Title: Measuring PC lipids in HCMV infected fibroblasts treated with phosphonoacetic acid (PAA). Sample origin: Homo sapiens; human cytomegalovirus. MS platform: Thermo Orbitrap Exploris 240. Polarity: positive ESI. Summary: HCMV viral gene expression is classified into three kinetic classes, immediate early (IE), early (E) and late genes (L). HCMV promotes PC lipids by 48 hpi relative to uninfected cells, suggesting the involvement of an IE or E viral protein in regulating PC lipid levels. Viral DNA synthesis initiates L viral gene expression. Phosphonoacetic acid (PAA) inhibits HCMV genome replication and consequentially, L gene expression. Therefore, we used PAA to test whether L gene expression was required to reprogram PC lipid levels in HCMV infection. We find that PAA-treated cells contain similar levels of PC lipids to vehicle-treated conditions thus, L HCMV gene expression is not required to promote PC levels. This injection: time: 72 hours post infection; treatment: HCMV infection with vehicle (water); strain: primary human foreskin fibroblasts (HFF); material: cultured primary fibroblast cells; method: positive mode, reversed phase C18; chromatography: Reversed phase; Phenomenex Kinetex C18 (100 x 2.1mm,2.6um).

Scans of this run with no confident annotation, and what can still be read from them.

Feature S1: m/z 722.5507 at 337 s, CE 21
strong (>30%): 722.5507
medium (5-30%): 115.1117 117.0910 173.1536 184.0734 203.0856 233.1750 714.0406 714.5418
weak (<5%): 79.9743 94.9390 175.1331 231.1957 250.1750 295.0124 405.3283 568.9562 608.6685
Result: Formula: undetermined. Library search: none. The spectrum may be mixed.

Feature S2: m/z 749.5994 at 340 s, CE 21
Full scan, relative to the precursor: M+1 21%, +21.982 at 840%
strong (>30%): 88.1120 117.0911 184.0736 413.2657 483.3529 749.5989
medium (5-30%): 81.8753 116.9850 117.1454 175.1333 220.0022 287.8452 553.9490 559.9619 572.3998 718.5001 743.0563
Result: Formula: undetermined. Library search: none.

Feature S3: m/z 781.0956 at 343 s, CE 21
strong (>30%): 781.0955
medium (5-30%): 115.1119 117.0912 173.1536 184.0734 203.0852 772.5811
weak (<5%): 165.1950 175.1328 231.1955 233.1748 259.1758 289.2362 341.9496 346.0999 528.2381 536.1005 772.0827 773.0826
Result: Formula: undetermined. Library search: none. The spectrum may be mixed.

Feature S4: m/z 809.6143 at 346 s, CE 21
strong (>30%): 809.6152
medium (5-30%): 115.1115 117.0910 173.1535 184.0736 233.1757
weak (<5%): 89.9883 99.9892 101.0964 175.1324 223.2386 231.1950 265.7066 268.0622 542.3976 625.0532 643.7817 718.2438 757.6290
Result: Formula: undetermined. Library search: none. The spectrum may be mixed.

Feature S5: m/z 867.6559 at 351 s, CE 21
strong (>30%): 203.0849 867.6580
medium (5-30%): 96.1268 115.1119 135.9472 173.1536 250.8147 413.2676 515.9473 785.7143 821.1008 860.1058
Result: Formula: undetermined. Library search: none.

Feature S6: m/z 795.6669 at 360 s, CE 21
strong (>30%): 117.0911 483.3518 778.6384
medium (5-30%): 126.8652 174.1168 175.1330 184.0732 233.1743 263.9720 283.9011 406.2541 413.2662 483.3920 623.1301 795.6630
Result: Best ion formula, uncertain: C46H92NaO8+. This ion alone may not settle the call.

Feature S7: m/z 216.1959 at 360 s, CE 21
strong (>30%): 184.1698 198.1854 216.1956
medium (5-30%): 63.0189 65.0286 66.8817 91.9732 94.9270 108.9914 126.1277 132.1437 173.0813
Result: Ion C12H26NO2+, likely [M+H]+ of C12H25NO2; structure open.
Peaks: 126.1277 C8H16N+ (loss of C4H10O2) | 184.1698 C11H22NO+ (loss of CH4O) | 198.1854 C12H24NO+ (loss of H2O) | 216.1956 precursor

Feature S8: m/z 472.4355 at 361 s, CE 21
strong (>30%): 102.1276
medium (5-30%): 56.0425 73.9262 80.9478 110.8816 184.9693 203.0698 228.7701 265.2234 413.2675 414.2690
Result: Formula candidates: C28H58NO4+ (score 0.27, explains 29%). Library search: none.

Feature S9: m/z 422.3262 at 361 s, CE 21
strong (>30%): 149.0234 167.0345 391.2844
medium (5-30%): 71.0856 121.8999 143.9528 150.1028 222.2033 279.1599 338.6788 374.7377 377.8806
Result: Ion C25H44NO4+, likely [M+NH4]+ of C25H40O4; structure open. Likely class: Benzene and substituted derivatives.
Peaks: 71.0856 C5H11+ | 149.0234 C8H5O3+ | 167.0345 C8H7O4+ | 279.1599 C16H23O4+ | 391.2844 C24H39O4+ (loss of CH5N)

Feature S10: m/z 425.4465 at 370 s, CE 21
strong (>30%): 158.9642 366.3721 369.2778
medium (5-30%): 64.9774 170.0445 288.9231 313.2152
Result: Neutral losses: C3H9N to 366.3721. Formula: undetermined. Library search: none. The spectrum may be mixed.

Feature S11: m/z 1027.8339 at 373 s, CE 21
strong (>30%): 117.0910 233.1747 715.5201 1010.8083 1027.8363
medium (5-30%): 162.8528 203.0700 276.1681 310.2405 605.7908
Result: Neutral losses: NH3 to 1010.8083. Formula: undetermined. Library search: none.

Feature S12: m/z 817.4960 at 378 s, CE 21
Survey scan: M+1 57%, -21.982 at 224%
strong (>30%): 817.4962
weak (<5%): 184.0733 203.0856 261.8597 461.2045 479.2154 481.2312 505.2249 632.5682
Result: Best ion formula, uncertain: C44H75NaO10P+.
Peaks: 184.0733 C9H12O4+• | 203.0856 C16H11+ | 479.2154 C23H37NaO7P+ | 481.2312 C23H39NaO7P+ | 817.4962 precursor

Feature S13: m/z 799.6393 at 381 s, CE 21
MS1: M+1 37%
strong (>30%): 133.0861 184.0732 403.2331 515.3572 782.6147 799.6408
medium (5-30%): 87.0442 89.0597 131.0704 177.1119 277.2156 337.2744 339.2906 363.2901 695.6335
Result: Formula: undetermined. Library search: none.

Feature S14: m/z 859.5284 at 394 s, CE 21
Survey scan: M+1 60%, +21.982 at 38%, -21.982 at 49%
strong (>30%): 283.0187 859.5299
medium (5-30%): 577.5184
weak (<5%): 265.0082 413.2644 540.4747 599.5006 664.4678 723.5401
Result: Ion C43H81NaO13P+, likely [M+Na]+ of C43H81O13P; structure open. Likely class: Glycerophospholipids.
Peaks: 283.0187 C6H13NaO9P+ | 577.5184 C37H69O4+ | 599.5006 C37H68NaO4+ | 723.5401 C42H75O9+ | 859.5299 precursor

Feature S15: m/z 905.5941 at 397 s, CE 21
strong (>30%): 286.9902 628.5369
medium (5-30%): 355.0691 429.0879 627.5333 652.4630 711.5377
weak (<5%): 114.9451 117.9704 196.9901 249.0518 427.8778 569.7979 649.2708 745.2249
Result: Best ion formula, uncertain: C47H87NO13P+. What was isolated is the M+1 isotope of that ion. The spectrum may be mixed.
